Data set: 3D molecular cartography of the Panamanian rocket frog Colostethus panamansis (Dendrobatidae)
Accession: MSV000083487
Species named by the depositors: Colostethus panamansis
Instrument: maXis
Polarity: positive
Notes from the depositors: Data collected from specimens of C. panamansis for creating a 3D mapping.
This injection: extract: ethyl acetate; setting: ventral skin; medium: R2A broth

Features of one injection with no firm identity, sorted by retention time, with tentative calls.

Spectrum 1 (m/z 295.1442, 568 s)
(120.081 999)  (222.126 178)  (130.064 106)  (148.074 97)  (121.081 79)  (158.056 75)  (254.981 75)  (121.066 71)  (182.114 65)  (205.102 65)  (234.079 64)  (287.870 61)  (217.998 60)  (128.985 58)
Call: Tentative composition C18H19N2O2+.
Peak formulas, by exact mass: m/z 222.126 C16H16N+ (loss of C2H3NO2); m/z 205.102 C16H13+ (loss of C2H6N2O2); m/z 148.074 C9H10NO+; m/z 130.064 C9H8N+; m/z 121.066 C8H9O+; m/z 120.081 C8H10N+

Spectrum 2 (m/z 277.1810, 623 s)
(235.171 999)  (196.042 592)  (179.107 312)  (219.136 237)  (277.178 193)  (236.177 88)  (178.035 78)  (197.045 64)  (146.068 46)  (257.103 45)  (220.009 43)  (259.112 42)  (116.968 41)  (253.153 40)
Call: Tentative composition C17H25O3+.
Peak formulas, by exact mass: m/z 277.178 C17H25O3+ precursor; m/z 235.171 C15H23O2+ (loss of C2H2O); m/z 219.136 C14H19O2+ (loss of C3H6O); m/z 179.107 C11H15O2+ (loss of C6H10O)

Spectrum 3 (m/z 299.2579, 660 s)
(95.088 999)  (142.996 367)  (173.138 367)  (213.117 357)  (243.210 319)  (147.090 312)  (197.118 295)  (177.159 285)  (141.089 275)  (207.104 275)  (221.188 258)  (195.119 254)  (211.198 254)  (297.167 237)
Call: Tentative composition C18H35O3+. This scan alone may not settle the call.

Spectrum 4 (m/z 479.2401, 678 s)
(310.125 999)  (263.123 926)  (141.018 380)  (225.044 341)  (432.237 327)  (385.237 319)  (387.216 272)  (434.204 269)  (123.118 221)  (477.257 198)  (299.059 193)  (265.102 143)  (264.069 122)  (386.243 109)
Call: Tentative composition C22H36N2NaO8+. This scan alone may not settle the call.
Peak formulas, by exact mass: m/z 385.237 C19H33N2O6+ (loss of C3H3NaO2); m/z 141.018 C6H5O4+; m/z 123.118 C9H15+

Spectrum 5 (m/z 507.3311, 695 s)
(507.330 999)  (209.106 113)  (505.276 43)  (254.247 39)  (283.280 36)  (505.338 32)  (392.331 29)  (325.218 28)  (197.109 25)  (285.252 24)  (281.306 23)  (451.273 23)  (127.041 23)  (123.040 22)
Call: Composition C27H48NaO7+; not identified further. This ion alone may not settle the call.

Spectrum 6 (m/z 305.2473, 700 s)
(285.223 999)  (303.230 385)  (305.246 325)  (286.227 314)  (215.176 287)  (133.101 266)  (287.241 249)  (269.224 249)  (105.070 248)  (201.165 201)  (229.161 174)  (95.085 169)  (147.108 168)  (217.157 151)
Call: Composition C20H33O2+; not identified further.

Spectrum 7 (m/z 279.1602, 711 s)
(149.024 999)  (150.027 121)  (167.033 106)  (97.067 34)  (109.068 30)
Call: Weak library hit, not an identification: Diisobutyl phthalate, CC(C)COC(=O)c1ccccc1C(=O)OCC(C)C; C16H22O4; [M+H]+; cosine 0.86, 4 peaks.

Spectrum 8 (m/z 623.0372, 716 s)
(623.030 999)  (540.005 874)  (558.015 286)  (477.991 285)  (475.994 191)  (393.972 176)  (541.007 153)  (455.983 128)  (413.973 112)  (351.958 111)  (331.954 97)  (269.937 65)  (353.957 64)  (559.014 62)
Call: Likely inorganic or metal-containing ion. This scan alone may not settle the call.

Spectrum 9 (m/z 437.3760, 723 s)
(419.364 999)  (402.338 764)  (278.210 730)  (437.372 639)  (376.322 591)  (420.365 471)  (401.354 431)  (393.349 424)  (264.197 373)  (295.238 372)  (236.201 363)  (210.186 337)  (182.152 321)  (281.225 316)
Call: Mass differences fit H2O to 419.364, H2O + NH3 to 402.338, 2 H2O to 401.354. Formula candidates: C26H49N2O3+, score 0.88. If right, neutral C26H48N2O3, [M+H]+. Under C26H49N2O3+: fragments: 419.364 C26H47N2O2+, 402.338 C26H44NO2+, 401.354 C26H45N2O+, 393.349 C24H45N2O2+, 376.322 C24H42NO2+, 295.238 C17H31N2O2+, 281.225 C16H29N2O2+, 278.210 C17H28NO2+, 264.197 C16H26NO2+, 236.201 C15H26NO+, 210.186 C13H24NO+, 182.152 C11H20NO+.

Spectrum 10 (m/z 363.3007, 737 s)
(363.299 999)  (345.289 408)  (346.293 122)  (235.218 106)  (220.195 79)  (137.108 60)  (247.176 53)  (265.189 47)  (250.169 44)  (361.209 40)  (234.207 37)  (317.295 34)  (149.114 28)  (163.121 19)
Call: Tentative composition C22H39N2O2+.
Peak formulas, by exact mass: m/z 363.299 C22H39N2O2+ precursor; m/z 345.289 C22H37N2O+ (loss of H2O); m/z 317.295 C21H37N2+ (loss of CH2O2); m/z 265.189 C15H25N2O2+ (loss of C7H14); m/z 235.218 C15H27N2+; m/z 137.108 C8H13N2+

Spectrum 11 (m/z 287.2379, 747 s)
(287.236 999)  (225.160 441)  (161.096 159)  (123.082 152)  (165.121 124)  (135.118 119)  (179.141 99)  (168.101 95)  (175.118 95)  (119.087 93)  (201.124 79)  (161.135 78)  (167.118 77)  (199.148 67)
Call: Tentative composition C20H31O+.

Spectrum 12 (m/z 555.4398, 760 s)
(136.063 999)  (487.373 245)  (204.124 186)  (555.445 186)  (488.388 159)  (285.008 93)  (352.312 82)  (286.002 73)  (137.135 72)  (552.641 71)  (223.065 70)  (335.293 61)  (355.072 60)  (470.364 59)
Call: Tentative composition C31H59N2O6+. This ion alone may not settle the call.
Peak formulas, by exact mass: m/z 487.373 C26H51N2O6+ (loss of C5H8); m/z 470.364 C30H48NO3+ (loss of CH11NO3); m/z 204.124 C9H18NO4+

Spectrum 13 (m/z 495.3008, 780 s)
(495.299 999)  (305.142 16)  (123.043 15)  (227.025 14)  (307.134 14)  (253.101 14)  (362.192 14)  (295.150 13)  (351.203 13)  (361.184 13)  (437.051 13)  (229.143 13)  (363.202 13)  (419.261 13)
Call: Composition C29H45NaO3P+; not identified further. This ion alone may not settle the call.

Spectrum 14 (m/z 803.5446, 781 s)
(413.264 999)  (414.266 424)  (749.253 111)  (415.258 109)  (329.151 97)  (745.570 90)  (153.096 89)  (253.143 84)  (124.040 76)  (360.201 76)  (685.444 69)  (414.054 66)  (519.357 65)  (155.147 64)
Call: Tentative composition C48H76NaO8+.
Peak formulas, by exact mass: m/z 685.444 C42H62NaO6+; m/z 415.258 C27H36NaO2+

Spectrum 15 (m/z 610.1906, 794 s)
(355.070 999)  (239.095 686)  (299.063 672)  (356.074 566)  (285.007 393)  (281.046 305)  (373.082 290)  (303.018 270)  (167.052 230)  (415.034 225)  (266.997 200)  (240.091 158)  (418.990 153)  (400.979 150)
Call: Likely siloxane background ion.

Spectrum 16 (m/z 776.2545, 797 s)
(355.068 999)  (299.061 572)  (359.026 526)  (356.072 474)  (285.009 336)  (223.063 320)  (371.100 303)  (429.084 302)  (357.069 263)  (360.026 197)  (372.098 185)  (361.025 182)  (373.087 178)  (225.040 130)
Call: Likely siloxane background ion.

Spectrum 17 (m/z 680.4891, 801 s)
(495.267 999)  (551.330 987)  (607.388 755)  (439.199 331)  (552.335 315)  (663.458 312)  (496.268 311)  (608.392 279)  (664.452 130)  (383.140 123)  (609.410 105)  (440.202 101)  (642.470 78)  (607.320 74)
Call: Tentative composition C42H67NO4P+. This scan alone may not settle the call.
Peak formulas, by exact mass: m/z 664.452 C41H63NO4P+ (loss of CH4); m/z 663.458 C42H64O4P+ (loss of NH3); m/z 642.470 C39H65NO4P+ (loss of C3H2); m/z 609.410 C38H58O4P+ (loss of C4H9N); m/z 607.388 C38H56O4P+ (loss of C4H11N); m/z 551.330 C34H48O4P+; m/z 495.267 C30H40O4P+; m/z 439.199 C26H32O4P+; m/z 383.140 C22H24O4P+

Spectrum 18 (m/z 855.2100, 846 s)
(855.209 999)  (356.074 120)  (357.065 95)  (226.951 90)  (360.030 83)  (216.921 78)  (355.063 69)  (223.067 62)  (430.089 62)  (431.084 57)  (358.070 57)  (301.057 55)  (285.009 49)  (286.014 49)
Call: Tentative composition C42H40NaO18+.
Peak formulas, by exact mass: m/z 855.209 C42H40NaO18+ precursor; m/z 301.057 C12H13O9+

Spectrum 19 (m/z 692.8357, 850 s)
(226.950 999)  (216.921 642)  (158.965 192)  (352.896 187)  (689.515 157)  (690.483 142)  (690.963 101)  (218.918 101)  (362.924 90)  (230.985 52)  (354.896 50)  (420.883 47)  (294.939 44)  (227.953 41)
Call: Likely inorganic or metal-containing ion.

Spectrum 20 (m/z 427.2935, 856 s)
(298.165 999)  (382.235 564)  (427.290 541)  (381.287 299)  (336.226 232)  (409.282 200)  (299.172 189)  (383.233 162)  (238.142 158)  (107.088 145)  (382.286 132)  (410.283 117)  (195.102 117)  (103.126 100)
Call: Mass differences fit H2O to 409.282, C2H7N to 382.235, CH2O2 to 381.287, C3H9NO2 to 336.226. Formula candidates: C21H39N4O5+, score 0.26.

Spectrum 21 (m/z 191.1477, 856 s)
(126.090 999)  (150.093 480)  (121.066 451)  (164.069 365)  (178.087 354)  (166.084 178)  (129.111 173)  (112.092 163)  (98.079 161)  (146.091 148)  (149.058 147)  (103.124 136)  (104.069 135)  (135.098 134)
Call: Mass differences fit C2H7N to 146.091. Small ions: 146.091 C5H12N3O2+, 104.069 C4H10NO2+.

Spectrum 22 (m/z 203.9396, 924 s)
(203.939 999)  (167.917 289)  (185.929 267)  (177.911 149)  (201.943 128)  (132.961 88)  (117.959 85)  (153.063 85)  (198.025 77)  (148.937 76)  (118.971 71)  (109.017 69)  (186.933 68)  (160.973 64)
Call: Mass differences fit H2O to 185.929, 2 H2O to 167.917.

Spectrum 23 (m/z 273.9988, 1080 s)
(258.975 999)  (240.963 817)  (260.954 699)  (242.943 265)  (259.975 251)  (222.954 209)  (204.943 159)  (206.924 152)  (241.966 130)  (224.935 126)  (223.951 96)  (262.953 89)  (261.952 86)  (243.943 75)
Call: Likely inorganic or metal-containing ion.

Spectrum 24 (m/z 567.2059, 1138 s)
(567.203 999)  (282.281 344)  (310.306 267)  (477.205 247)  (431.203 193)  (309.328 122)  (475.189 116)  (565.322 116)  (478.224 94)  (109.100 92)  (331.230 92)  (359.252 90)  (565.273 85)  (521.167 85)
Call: Mass differences fit C2H6O to 521.167.

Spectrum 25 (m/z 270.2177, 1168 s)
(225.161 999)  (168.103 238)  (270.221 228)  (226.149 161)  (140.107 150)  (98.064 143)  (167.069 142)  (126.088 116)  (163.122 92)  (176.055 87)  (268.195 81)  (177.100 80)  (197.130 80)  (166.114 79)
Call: Ion C14H28N3O2+, likely [M+H]+ of C14H27N3O2; structure open.
Peak formulas, by exact mass: m/z 225.161 C12H21N2O2+ (loss of C2H7N); m/z 197.130 C10H17N2O2+ (loss of C4H11N); m/z 168.103 C9H14NO2+; m/z 140.107 C8H14NO+

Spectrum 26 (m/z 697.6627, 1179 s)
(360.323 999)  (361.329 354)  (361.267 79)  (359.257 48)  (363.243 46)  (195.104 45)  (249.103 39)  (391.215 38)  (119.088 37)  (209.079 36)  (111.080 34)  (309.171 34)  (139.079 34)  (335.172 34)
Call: Tentative composition C44H86N2NaO2+. This ion alone may not settle the call.

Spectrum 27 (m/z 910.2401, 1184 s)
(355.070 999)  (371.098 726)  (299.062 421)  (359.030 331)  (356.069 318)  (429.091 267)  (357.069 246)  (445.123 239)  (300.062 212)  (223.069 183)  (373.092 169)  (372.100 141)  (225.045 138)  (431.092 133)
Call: Likely siloxane background ion.

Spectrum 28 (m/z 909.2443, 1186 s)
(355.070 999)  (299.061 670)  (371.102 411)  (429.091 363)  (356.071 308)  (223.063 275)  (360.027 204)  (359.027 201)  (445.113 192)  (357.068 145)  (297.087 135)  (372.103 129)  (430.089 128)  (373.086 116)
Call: Likely siloxane background ion.

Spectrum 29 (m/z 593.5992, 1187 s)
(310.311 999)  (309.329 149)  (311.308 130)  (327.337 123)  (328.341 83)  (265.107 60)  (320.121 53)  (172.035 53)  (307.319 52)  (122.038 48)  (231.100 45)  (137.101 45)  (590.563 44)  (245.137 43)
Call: Tentative composition C38H77N2O2+.
Chance of each structure for C38H76N2O2 [M+H]+: CCCCCCCCCCCCCCCCCC(=O)NCCNC(=O)CCCCCCCCCCCCCCCCC 0.43; not listed 0.57
Peak formulas, by exact mass: m/z 327.337 C20H43N2O+; m/z 311.308 C19H39N2O+; m/z 310.311 C20H40NO+; m/z 309.329 C20H41N2+
